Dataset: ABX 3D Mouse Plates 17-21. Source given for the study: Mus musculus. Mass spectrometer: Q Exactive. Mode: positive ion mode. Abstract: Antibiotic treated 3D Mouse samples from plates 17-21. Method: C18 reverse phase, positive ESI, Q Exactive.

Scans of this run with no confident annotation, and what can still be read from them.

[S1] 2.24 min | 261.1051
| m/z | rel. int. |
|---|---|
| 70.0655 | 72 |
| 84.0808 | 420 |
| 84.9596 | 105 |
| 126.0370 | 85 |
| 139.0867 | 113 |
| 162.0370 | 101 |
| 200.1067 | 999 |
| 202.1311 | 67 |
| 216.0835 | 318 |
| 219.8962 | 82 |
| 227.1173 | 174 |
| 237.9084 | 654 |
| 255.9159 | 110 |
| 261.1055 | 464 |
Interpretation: Tentative composition C14H17N2OS+. This scan alone may not settle the call. (p = 0.71).
Fragment ions: 70.0655 = C4H8N+; 84.0808 = C5H10N+; 126.0370 = C6H8NS+; 139.0867 = C7H11N2O+; 162.0370 = C9H8NS+; 200.1067 = C13H14NO+; 216.0835 = C13H14NS+; 227.1173 = C14H15N2O+; 261.1055 = C14H17N2OS+ (precursor)

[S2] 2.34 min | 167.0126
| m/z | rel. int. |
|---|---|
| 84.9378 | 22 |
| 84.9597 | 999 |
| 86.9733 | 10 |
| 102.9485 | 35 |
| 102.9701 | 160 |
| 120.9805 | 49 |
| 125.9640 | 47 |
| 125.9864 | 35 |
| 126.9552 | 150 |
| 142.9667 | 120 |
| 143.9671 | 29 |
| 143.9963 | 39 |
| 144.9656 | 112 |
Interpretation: Likely inorganic or metal-containing ion. (p = 0.80)

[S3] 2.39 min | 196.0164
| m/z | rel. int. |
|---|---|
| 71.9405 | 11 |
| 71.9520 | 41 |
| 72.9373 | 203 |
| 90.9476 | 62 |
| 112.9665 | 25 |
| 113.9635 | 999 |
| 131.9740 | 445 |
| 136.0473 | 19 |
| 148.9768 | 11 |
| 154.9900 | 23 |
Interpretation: Likely inorganic or metal-containing ion. (p = 0.80)

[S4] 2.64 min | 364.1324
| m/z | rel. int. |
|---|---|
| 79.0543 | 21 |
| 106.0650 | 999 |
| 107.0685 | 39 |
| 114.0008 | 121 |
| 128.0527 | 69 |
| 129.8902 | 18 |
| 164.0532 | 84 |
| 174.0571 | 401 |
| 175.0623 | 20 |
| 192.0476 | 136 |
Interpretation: Tentatively CC1(C)SC2C(NC(=O)C(N)c3ccccc3)C(=O)N2C1C(=O)CO or a related isomer (C17H21N3O4S, [M+H]+). (p = 0.51).
Fragment ions: 106.0650 = C7H8N+; 114.0008 = C4H4NOS+; 128.0527 = C6H10NS+; 164.0532 = C9H10NS+; 192.0476 = C10H10NOS+

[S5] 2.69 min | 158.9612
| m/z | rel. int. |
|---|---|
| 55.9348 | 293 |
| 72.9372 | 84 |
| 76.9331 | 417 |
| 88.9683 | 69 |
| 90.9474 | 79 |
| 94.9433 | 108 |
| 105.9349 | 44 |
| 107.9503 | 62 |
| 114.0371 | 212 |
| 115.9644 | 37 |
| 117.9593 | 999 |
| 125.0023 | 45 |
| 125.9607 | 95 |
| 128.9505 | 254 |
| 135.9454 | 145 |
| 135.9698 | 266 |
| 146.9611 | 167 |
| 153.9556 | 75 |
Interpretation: Likely inorganic or metal-containing ion. (p = 0.80)

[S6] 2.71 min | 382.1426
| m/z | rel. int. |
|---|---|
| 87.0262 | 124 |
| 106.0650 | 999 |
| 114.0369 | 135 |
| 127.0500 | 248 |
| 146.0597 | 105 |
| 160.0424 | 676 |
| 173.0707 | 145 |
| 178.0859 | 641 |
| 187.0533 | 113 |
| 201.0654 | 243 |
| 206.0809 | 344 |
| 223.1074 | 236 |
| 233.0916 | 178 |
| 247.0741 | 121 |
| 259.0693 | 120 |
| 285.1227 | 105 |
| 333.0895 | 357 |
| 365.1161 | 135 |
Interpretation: C17H24N3O5S+; most likely C17H23N3O5S as [M+H]+. No structure assigned. Class: Carboxylic acids and derivatives. (p = 0.81).
Fragment ions: 87.0262 = C4H7S+; 106.0650 = C7H8N+; 114.0369 = C5H8NS+; 127.0500 = C5H7N2O2+; 146.0597 = C9H8NO+; 160.0424 = C6H10NO2S+; 173.0707 = C10H9N2O+; 178.0859 = C10H12NO2+; 201.0654 = C11H9N2O2+; 206.0809 = C11H12NO3+; 223.1074 = C11H15N2O3+; 233.0916 = C12H13N2O3+; 285.1227 = C16H17N2O3+; 333.0895 = C16H17N2O4S+; 365.1161 = C17H21N2O5S+
Possible structures for C17H23N3O5S [M+H]+ (probability): 0.14 COC(=O)C(NC(=O)C(N)c1ccccc1)C1NC(C(=O)O)C(C)(C)S1 (in silico); 0.86 something else

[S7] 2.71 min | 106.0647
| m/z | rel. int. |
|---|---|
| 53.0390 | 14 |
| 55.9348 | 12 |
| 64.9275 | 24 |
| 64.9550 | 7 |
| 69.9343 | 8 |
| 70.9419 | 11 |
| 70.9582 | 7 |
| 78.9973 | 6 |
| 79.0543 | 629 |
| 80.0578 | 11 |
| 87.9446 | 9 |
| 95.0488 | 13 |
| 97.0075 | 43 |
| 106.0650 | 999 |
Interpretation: Tentative composition C7H8N+. May be an in-source fragment. (p = 0.89).
Fragment ions: 79.0543 = C6H7+; 106.0650 = C7H8N+ (precursor)

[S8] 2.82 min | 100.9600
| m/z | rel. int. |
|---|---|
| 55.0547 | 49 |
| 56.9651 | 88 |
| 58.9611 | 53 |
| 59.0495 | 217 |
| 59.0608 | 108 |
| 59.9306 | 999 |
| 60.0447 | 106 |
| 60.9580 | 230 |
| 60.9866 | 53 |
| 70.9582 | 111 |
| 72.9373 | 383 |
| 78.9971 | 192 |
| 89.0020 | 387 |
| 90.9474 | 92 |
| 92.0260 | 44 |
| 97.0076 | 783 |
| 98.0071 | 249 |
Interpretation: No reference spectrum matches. No confident formula.

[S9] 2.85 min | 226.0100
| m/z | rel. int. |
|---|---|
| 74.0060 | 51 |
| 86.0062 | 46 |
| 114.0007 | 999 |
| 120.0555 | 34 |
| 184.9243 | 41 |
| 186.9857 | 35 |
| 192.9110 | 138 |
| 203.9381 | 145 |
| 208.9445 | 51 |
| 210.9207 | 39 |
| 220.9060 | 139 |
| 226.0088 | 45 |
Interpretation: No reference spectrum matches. Tentative formulas, best first: C8H8N3OS2+ 0.43.

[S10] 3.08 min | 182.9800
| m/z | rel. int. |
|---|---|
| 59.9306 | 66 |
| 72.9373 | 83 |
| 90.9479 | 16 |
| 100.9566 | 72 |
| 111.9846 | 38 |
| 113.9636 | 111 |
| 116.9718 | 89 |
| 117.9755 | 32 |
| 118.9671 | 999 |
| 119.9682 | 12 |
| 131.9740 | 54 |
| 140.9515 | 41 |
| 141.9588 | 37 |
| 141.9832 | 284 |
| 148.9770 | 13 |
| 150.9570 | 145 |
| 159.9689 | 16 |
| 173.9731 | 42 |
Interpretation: Likely inorganic or metal-containing ion. (p = 0.80)

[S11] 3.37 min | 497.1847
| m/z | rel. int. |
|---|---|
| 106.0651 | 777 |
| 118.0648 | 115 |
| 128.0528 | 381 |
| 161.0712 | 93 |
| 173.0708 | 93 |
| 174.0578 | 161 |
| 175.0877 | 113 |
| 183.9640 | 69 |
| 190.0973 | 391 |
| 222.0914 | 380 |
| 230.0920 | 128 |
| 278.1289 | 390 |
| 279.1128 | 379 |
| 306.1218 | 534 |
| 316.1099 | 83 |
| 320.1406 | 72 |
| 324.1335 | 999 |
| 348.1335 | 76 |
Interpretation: Tentative composition C25H29N4O5S+. (p = 0.63).
Fragment ions: 106.0651 = C7H8N+; 118.0648 = C8H8N+; 128.0528 = C6H10NS+; 161.0712 = C9H9N2O+; 173.0708 = C10H9N2O+; 174.0578 = C7H12NO2S+; 190.0973 = C10H12N3O+; 230.0920 = C12H12N3O2+; 278.1289 = C17H16N3O+; 306.1218 = C15H18N2O5+•; 324.1335 = C18H18N3O3+; 348.1335 = C20H18N3O3+

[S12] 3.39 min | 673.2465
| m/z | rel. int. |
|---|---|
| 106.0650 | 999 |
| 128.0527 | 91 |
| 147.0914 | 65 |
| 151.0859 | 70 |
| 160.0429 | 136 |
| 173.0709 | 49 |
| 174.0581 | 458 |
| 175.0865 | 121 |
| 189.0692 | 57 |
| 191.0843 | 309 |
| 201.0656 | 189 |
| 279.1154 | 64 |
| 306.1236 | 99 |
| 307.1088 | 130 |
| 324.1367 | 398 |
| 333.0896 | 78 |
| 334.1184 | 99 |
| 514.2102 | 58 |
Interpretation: Tentatively CC1(C)SC(CNC(=O)C(NC(=O)C(NC(=O)C(N)c2ccccc2)C2NC(C(=O)O)C(C)(C)S2)c2ccccc2)NC1C(=O)O or a related isomer (C31H40N6O7S2, [M+H]+). Class: Carboxylic acids and derivatives. (p = 0.52).
Fragment ions: 106.0650 = C7H8N+; 128.0527 = C6H10NS+; 147.0914 = C9H11N2+; 151.0859 = C8H11N2O+; 160.0429 = C6H10NO2S+; 173.0709 = C10H9N2O+; 174.0581 = C7H12NO2S+; 175.0865 = C10H11N2O+; 191.0843 = C7H15N2O2S+; 279.1154 = C14H19N2O2S+; 307.1088 = C18H15N2O3+
Possible structures for C31H40N6O7S2 [M+H]+ (probability): 0.32 CC1(C)SC(CNC(=O)C(NC(=O)C(NC(=O)C(N)c2ccccc2)C2NC(C(=O)O)C(C)(C)S2)c2ccccc2)NC1C(=O)O; 0.68 something else

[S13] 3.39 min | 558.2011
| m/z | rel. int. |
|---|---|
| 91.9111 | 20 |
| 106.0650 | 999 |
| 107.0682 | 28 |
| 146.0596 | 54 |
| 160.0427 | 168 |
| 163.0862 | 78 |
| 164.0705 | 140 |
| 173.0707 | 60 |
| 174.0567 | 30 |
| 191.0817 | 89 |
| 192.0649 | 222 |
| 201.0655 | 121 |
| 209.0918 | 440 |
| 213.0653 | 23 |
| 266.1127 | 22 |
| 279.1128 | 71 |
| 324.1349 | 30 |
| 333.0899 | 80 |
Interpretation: C26H32N5O7S+; most likely C26H31N5O7S as [M+H]+. No structure assigned. (p = 0.86).
Fragment ions: 106.0650 = C7H8N+; 146.0596 = C9H8NO+; 160.0427 = C6H10NO2S+; 163.0862 = C9H11N2O+; 164.0705 = C9H10NO2+; 173.0707 = C10H9N2O+; 191.0817 = C10H11N2O2+; 192.0649 = C10H10NO3+; 209.0918 = C10H13N2O3+
Possible structures for C26H31N5O7S [M+H]+ (probability): 0.20 CC1(C)SC(C(NC(=O)C(N)c2ccccc2)C(=O)NC(C(=O)NCC(=O)O)c2ccccc2)NC1C(=O)O (in silico); 0.80 something else

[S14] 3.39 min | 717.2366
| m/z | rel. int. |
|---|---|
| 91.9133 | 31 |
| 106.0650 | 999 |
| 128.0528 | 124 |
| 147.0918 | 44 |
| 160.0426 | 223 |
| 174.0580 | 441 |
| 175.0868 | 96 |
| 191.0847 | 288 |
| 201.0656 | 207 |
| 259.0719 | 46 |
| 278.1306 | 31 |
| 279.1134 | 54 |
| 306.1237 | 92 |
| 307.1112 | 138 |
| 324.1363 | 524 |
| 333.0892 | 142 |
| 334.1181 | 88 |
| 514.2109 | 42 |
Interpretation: Tentatively CC1(C)SC(CN(C(=O)O)C(=O)C(NC(=O)C(NC(=O)C(N)c2ccccc2)C2NC(C(=O)O)C(C)(C)S2)c2ccccc2)NC1C(=O)O or a related isomer (C32H40N6O9S2, [M+H]+). Class: Carboxylic acids and derivatives. (p = 0.51).
Fragment ions: 106.0650 = C7H8N+; 128.0528 = C6H10NS+; 147.0918 = C9H11N2+; 160.0426 = C6H10NO2S+; 174.0580 = C7H12NO2S+; 175.0868 = C10H11N2O+
Possible structures for C32H40N6O9S2 [M+H]+ (probability): 0.40 CC1(C)SC(CN(C(=O)O)C(=O)C(NC(=O)C(NC(=O)C(N)c2ccccc2)C2NC(C(=O)O)C(C)(C)S2)c2ccccc2)NC1C(=O)O; 0.16 CC1(C)SC(C(NC(=O)C(NC(=O)C(NC(=O)C(N)c2ccccc2)C2NC(C(=O)O)C(C)(C)S2)c2ccccc2)C(=O)O)NC1C(=O)O; 0.44 something else

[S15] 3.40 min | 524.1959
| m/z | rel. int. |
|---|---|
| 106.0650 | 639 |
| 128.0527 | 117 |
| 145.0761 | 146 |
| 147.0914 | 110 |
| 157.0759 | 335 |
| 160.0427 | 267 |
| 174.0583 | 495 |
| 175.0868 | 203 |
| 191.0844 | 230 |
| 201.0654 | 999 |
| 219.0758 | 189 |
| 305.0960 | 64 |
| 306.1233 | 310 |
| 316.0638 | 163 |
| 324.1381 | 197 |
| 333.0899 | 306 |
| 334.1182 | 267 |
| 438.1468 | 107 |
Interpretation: C26H30N5O5S+; most likely C26H29N5O5S as [M+H]+. No structure assigned. (p = 0.78).
Fragment ions: 106.0650 = C7H8N+; 128.0527 = C6H10NS+; 145.0761 = C9H9N2+; 147.0914 = C9H11N2+; 157.0759 = C10H9N2+; 160.0427 = C6H10NO2S+; 174.0583 = C7H12NO2S+; 175.0868 = C10H11N2O+; 191.0844 = C7H15N2O2S+; 219.0758 = C11H11N2O3+; 438.1468 = C23H24N3O4S+

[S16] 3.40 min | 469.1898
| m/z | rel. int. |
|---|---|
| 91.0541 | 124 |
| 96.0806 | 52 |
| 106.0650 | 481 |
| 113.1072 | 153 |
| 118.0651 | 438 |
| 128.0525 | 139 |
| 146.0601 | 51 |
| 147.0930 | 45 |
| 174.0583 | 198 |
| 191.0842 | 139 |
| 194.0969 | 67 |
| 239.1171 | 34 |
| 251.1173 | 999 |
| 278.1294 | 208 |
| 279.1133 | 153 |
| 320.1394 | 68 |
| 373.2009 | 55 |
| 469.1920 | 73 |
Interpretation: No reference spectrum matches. Tentative formulas, best first: C24H29N4O4S+ 0.11.

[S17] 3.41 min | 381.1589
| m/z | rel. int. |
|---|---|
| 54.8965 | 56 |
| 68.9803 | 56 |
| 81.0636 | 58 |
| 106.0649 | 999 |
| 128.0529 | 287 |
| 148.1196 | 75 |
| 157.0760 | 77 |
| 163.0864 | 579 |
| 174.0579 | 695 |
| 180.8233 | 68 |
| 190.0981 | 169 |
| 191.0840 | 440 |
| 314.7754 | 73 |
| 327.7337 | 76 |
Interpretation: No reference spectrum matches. Tentative formulas, best first: C17H25N4O4S+ 0.26.

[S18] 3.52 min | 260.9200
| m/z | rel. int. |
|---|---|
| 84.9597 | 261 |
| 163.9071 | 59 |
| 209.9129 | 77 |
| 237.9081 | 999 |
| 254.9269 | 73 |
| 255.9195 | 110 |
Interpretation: Likely inorganic or metal-containing ion. (p = 0.80)

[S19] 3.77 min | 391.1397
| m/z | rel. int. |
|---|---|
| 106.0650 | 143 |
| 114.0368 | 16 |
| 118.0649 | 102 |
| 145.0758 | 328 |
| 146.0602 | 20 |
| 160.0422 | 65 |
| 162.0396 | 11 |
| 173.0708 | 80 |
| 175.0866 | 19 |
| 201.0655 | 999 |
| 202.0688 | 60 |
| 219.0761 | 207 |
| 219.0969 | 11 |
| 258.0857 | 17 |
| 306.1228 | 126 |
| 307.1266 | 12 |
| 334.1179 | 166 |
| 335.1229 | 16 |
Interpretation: Tentative composition C21H19N4O4+. (p = 0.88).
Fragment ions: 106.0650 = C7H8N+; 118.0649 = C8H8N+; 145.0758 = C9H9N2+; 173.0708 = C10H9N2O+; 201.0655 = C11H9N2O2+; 219.0761 = C11H11N2O3+; 306.1228 = C18H16N3O2+; 334.1179 = C19H16N3O3+

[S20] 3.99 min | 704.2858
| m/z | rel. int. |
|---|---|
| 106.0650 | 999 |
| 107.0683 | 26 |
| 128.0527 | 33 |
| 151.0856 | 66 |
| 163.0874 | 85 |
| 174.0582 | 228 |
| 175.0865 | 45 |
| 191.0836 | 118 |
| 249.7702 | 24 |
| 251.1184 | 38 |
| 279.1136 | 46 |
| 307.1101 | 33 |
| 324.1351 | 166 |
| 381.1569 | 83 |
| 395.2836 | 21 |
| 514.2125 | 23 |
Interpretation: C35H42N7O7S+; most likely C35H41N7O7S as [M+H]+. No structure assigned. (p = 0.77).
Fragment ions: 106.0650 = C7H8N+; 163.0874 = C9H11N2O+; 174.0582 = C7H12NO2S+; 175.0865 = C10H11N2O+

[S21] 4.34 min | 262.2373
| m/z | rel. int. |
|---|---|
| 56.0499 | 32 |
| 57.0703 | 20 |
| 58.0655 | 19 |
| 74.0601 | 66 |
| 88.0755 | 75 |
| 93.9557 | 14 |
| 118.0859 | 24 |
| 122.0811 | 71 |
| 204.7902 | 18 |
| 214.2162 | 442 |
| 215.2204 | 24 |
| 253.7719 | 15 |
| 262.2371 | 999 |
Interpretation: Tentatively N,N-bis(2-hydroxyethyl)decan-1-amine oxide, CCCCCCCCCC[N+]([O-])(CCO)CCO or a related isomer (C14H31NO3, [M+H]+). (p = 0.65).
Fragment ions: 56.0499 = C3H6N+; 57.0703 = C4H9+; 58.0655 = C3H8N+; 74.0601 = C3H8NO+; 88.0755 = C4H10NO+; 118.0859 = C5H12NO2+; 122.0811 = C4H12NO3+; 214.2162 = C13H28NO+; 262.2371 = C14H32NO3+ (precursor)
Possible structures for C14H31NO3 [M+H]+ (probability): 0.65 N,N-bis(2-hydroxyethyl)decan-1-amine oxide, CCCCCCCCCC[N+]([O-])(CCO)CCO; 0.35 something else

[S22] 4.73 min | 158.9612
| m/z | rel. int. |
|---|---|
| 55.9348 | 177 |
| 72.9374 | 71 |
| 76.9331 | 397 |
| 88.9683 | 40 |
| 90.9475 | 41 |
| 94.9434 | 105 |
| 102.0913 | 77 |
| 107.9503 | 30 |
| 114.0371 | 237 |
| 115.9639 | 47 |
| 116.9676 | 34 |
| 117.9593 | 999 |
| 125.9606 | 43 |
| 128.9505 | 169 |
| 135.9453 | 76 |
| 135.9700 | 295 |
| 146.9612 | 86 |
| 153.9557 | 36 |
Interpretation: Likely inorganic or metal-containing ion. (p = 0.80)

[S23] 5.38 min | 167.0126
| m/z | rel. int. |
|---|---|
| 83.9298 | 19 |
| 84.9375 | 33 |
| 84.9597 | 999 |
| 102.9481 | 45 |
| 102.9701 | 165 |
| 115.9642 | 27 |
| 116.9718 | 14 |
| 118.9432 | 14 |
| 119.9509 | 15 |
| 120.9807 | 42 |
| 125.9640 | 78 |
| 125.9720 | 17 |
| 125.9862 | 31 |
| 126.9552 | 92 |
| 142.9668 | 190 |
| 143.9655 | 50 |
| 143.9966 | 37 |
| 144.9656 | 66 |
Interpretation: Likely inorganic or metal-containing ion. (p = 0.80)

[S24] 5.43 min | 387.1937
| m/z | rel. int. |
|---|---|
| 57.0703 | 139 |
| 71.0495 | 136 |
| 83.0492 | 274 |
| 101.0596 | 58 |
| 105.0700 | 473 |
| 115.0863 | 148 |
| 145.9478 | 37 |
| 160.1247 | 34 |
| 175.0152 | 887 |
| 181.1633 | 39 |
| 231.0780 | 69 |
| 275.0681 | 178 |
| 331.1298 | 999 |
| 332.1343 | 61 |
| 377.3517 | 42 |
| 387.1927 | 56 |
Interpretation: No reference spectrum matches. Tentative formulas, best first: C24H28NaO3+ 0.08.

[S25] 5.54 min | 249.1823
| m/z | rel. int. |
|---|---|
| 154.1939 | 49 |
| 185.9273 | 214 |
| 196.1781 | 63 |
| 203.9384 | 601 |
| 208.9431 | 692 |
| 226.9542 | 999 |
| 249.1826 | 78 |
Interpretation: Likely inorganic or metal-containing ion. (p = 0.80)
